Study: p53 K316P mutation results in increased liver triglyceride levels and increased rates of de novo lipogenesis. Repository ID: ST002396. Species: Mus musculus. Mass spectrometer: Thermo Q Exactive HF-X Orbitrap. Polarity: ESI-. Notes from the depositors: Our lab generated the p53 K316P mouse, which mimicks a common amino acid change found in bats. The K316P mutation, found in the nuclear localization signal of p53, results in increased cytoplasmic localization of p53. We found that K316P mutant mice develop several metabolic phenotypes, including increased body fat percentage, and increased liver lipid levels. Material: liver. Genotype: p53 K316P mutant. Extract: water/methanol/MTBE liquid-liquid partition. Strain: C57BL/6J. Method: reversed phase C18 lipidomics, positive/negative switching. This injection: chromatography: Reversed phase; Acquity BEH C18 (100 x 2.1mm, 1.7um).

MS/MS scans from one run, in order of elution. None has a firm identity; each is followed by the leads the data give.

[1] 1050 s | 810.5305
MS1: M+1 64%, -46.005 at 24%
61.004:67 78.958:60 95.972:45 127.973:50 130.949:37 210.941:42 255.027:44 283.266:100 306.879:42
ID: Ion formula probably C44H77NO10P-. Much of the strong signal is not assigned to this ion.

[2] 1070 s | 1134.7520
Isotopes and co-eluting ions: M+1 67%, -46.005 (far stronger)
118.023:44 140.823:46 262.307:44 302.196:100[C11H24N7O3-] 345.234:49
ID: Ion formula probably C56H100N11O13-. Another ion of the same compound would help confirm this. Estimated probability 0.65.

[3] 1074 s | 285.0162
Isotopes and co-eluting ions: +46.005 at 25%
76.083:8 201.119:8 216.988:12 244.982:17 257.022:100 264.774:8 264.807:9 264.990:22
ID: Neutral losses: CO to 257.022. Formula candidates: C14H9N2OS2- (score 0.14, explains 44%).

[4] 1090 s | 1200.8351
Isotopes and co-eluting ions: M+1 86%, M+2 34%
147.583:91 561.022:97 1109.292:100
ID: Ion formula probably C62H110N11O12-. This scan alone may not settle the call. Much of the strong signal is not assigned to this ion.

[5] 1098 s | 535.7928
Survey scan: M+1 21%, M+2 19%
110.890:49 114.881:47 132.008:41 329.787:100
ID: Likely inorganic or metal-containing ion. Estimated probability 0.65.

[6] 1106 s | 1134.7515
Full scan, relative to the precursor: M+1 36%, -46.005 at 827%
84.665:33 113.765:35 166.429:31 302.237:100[C17H28N5-] 705.640:54 1034.893:39
ID: Ion formula probably C56H100N11O13-. Another ion of the same compound would help confirm this. Estimated probability 0.69.

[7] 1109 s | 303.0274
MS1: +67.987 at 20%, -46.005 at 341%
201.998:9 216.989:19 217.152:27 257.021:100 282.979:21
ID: Likely inorganic or metal-containing ion. This scan alone may not settle the call. Estimated probability 0.78.

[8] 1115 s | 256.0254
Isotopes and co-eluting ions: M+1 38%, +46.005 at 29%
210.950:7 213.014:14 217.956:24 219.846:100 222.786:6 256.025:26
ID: Likely inorganic or metal-containing ion. Estimated probability 0.80.

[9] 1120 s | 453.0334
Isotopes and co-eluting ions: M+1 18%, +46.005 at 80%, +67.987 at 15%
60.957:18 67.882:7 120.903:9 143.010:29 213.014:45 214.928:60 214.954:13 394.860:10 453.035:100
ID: Not annotated.

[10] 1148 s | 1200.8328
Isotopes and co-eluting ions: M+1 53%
190.021:99[C2H8NO9-] 199.046:98[C5H11O8-] 297.753:89 304.361:100
ID: Ion formula probably C62H110N11O12-. Estimated probability 0.81.

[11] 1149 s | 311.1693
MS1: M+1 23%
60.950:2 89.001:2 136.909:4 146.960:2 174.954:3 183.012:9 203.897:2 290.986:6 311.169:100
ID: Ion formula probably C17H27O3S-. This scan alone may not settle the call.

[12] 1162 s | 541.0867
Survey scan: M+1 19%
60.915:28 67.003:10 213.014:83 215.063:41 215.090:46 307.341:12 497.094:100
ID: Formula candidates: C30H16F3N2O3S- (score 0.21, explains 80%).

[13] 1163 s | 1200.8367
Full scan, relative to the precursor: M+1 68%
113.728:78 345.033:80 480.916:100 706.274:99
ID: Ion formula probably C62H110N11O12-. This scan alone may not settle the call.

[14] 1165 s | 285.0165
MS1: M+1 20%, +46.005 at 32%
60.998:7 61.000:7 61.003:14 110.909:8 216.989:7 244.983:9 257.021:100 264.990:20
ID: Neutral losses: CO to 257.021. Formula candidates: C14H9N2OS2- (score 0.10, explains 53%).

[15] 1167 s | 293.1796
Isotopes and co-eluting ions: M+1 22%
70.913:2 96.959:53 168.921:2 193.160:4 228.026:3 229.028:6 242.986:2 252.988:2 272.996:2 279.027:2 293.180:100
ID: Likely formula C14H30O4S ([M-H]-, ion C14H29O4S-).

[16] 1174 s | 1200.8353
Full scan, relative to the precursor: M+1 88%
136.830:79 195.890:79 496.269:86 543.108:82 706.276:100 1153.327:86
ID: Ion formula probably C62H110N11O12-. Much of the strong signal is not assigned to this ion.
